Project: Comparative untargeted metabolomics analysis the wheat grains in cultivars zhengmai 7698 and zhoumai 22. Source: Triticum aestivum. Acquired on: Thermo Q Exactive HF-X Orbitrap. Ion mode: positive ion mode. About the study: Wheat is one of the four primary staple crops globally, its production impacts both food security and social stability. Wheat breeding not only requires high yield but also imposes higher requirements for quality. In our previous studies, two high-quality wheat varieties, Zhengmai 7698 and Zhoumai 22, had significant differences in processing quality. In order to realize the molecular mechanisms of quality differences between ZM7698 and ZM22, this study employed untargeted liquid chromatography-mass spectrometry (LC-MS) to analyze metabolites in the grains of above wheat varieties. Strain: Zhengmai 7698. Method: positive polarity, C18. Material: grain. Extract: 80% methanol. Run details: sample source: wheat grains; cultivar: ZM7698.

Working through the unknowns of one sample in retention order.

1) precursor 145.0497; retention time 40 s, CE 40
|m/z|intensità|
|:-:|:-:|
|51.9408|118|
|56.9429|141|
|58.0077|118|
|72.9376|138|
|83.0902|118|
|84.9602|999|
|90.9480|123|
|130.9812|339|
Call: Reads as inorganic or metal-containing ion. The spectrum may be mixed.

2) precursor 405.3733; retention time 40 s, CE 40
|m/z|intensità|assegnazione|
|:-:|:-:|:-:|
|57.0706|276|C4H9+|
|60.9801|68||
|71.0862|144|C5H11+|
|111.0444|107|C6H7O2+|
|220.8072|67||
|300.9389|78||
|300.9744|134||
|390.8344|67||
|405.3731|999|C27H49O2+ precursor|
Call: [M+H]+ of C27H48O2; a weak lead is 5-henicosylbenzene-1,3-diol, CCCCCCCCCCCCCCCCCCCCCc1cc(O)cc(O)c1 or something close to it. Likely class: Phenols. This scan alone may not settle the call.
Possible structures for C27H48O2 [M+H]+ (probability): 5-henicosylbenzene-1,3-diol, CCCCCCCCCCCCCCCCCCCCCc1cc(O)cc(O)c1 57%; 4-henicosoxyphenol, CCCCCCCCCCCCCCCCCCCCCOc1ccc(O)cc1 3%; other 40%

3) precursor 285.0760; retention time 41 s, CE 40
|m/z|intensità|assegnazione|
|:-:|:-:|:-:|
|55.9353|27||
|57.0707|22||
|58.0544|18||
|60.0060|16||
|69.0707|20||
|72.9373|22||
|80.0777|17||
|84.9602|36||
|93.0370|32||
|95.0866|20||
|109.1009|20||
|175.2136|22||
|184.1650|22||
|208.8845|63||
|226.8938|38||
|242.0575|225|C14H10O4+•|
|270.0519|109|C15H10O5+•|
|270.8385|60||
|271.8455|27||
|271.8927|25||
|285.0759|999|C16H13O5+ precursor|
Call: [M+H]+ of C16H12O5; a weak lead is Acacetin, COc1ccc(-c2cc(=O)c3c(O)cc(O)cc3o2)cc1 or something close to it. The spectrum may be mixed.
Possible structures for C16H12O5 [M+H]+ (probability): Genkwanin, COc1cc(O)c2c(=O)cc(-c3ccc(O)cc3)oc2c1 27%; Acacetin, COc1ccc(-c2cc(=O)c3c(O)cc(O)cc3o2)cc1 15%; Physcion, COc1cc(O)c2c(c1)C(=O)c1cc(C)cc(O)c1C2=O 8%; other 50%

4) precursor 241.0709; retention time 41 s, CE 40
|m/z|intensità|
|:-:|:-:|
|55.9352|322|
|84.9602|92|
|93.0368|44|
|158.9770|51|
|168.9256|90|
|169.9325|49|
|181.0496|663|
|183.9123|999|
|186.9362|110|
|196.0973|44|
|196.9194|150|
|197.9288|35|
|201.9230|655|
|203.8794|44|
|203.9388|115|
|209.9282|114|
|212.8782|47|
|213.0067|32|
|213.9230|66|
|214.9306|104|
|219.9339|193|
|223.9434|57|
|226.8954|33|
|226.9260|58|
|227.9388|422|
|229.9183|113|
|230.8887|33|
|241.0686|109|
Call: Reads as inorganic or metal-containing ion. The spectrum may be mixed.

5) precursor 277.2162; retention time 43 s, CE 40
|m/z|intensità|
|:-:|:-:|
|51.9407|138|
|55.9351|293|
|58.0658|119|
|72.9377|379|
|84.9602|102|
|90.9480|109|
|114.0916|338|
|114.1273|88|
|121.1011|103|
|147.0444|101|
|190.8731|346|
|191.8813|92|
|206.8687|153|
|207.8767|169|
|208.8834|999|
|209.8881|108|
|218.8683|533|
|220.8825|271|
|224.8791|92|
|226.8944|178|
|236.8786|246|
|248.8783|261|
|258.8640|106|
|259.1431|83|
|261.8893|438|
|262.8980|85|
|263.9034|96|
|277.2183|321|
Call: Reads as inorganic or metal-containing ion. The spectrum may be mixed.

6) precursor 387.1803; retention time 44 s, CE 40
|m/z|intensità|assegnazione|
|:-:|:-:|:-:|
|105.0702|999|C8H9+|
|106.0739|41||
|300.9438|90||
|300.9839|106||
Call: Ion formula probably C22H27O6+.
Possible structures for C22H26O6 [M+H]+ (probability): Cc1ccc(C2OC3COC(c4ccc(C)cc4)OC3C(C(O)CO)O2)cc1 48%; other 52%

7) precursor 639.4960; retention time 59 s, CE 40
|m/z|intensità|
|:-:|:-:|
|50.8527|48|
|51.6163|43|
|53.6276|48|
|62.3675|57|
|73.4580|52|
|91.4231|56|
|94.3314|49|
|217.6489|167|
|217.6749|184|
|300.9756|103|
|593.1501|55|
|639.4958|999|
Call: Ion formula probably C39H68NaO5+. Another ion of the same compound would help confirm this.

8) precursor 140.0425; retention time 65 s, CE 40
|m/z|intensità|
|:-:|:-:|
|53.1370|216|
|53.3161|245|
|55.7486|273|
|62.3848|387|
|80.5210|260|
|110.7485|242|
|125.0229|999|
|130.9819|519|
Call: Ion formula probably C7H7O3+. The selected precursor is its M+1 isotope peak. The spectrum may be mixed.

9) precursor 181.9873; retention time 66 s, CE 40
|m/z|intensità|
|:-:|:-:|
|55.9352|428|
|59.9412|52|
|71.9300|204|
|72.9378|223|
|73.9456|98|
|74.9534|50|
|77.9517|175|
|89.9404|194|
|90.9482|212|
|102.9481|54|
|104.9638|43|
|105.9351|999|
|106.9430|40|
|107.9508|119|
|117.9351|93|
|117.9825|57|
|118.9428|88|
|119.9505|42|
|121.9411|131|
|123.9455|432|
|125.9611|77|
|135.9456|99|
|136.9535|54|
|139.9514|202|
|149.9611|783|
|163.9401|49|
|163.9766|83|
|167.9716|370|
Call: Reads as inorganic or metal-containing ion.

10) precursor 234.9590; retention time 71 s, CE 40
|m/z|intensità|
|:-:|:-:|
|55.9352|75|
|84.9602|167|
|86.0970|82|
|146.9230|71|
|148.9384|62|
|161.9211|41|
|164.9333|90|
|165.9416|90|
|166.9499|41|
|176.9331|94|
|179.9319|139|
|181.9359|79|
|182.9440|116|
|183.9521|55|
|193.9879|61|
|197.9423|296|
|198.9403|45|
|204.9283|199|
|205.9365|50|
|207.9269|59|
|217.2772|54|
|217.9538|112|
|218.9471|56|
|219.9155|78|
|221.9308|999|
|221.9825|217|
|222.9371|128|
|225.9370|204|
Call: Reads as inorganic or metal-containing ion. The spectrum may be mixed.

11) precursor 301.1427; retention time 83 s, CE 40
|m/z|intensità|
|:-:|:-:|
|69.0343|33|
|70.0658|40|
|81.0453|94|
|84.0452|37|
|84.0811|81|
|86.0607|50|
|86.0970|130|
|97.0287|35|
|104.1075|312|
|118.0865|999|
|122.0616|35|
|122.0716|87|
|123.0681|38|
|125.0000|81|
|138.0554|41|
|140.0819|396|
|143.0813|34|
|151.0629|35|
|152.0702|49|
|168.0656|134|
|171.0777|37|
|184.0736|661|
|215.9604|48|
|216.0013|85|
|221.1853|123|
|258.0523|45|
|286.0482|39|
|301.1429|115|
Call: By mass alone: 140.0819 C6H10N3O+, 122.0716 C6H8N3+, 118.0865 C5H12NO2+, 104.1075 C5H14NO+, 86.0970 C5H12N+, 86.0607 C4H8NO+, 84.0811 C5H10N+, 81.0453 C4H5N2+. Commonly read as 104.1075 (choline), though other structures fit. The spectrum may be mixed.

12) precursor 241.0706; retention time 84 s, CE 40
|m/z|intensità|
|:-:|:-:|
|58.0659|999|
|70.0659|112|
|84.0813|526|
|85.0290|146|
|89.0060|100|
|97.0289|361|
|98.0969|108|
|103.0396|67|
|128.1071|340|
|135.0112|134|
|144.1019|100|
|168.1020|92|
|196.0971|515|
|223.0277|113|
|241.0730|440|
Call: By mass alone: 103.0396 C4H7O3+, 97.0289 C5H5O2+, 85.0290 C4H5O2+, 70.0659 C4H8N+, 58.0659 C3H8N+. The spectrum may be mixed.

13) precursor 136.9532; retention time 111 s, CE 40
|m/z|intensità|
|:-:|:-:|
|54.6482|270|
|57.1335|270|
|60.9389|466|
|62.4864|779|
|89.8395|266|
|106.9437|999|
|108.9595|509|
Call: Reads as inorganic or metal-containing ion. This scan alone may not settle the call. The spectrum may be mixed.

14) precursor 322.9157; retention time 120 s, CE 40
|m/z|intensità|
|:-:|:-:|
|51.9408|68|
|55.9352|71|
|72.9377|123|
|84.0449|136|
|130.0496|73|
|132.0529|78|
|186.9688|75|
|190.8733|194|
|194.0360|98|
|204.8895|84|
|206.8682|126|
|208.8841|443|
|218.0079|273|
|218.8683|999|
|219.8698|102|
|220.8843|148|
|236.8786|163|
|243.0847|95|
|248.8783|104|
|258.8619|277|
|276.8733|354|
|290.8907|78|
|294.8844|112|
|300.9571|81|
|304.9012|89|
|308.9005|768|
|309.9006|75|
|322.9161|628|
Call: Reads as inorganic or metal-containing ion.

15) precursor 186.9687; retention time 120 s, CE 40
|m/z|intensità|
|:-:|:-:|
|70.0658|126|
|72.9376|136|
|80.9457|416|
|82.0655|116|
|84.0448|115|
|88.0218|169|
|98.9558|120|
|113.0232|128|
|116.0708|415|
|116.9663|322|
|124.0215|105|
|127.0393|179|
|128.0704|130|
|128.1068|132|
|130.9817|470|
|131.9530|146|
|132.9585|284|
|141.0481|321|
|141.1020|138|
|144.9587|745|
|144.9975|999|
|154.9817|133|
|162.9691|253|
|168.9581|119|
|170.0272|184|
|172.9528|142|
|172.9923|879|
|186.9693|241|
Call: Losses from the precursor: C2H2O to 144.9587. The spectrum may be mixed.
